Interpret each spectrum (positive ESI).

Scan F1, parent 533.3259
strong (>30%): 126.0208 [C2H8NO3S+] 208.0607 [C10H10NO4+] 337.2506 518.2256
medium (5-30%): 133.1002 [C10H13+] 147.1134 149.1055 159.1079 173.1320 [C13H17+] 175.1079 [C7H15N2O3+] 183.1178 187.1160 213.1589 [C11H21N2O2+] 223.1498 [C14H23S+] 302.1364 [C14H22O7+•] 355.2672 462.2632 [C26H40NO4S+ loss of H9NO3] 463.2695 [C23H43O7S+ loss of C3H6N2] 480.2791 481.2917 [C22H45N2O7S+ loss of C4H4] 501.2158 519.2325
Call: [M+NH4]+ of C26H45NO7S; a weak lead is Taurocholic acid, CC(CCC(=O)NCCS(=O)(=O)O)C1CCC2C3C(O)CC4CC(O)CCC4(C)C3CC(O)C12C or something close to it. Confidence 0.56. RT = 4.2 min

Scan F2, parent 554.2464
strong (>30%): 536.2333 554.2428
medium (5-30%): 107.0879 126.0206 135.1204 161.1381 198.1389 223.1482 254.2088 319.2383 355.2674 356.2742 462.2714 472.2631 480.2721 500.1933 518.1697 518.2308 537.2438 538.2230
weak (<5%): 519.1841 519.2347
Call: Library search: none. Formula: undetermined. Neutral losses: H2O to 536.2333. Fragments with one fitting formula: 161.1381 C6H17N4O+. RT = 4.3 min

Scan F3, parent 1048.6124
strong (>30%): 480.2804 516.2997 532.2917 533.3085 1031.5903 [C52H91N2O14S2+ loss of NH3]
medium (5-30%): 478.2713 481.2792 482.2778 496.2740 497.2766 498.2903 499.2937 514.2843 515.2859 517.3210 531.3046 536.2574 538.2838 1029.5582 1029.6073 1032.5856 [C51H90N3O14S2+ loss of CH4] 1033.6001
Call: Best ion formula, uncertain: C52H94N3O14S2+. Another ion of the same compound would help confirm this. Confidence 0.89. RT = 4.3 min

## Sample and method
Sample origin: Mus musculus
Mass spectrometer: maXis
Study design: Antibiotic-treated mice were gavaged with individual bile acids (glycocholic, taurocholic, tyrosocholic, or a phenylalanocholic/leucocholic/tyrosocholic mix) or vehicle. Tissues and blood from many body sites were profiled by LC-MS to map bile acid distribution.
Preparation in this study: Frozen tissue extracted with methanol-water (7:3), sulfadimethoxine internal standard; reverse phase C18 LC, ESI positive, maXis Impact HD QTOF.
Treatment: gavage of phenylalanocholic, leucocholic and tyrosocholic acid mix
Material: gall bladder
Method: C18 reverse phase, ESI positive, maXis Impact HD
Background: antibiotic treated (ampicillin, vancomycin, neomycin, metronidazole)
Extract: methanol-water (7:3)
Health: healthy
Data set: Antibiotic Mice All Tissue
MassIVE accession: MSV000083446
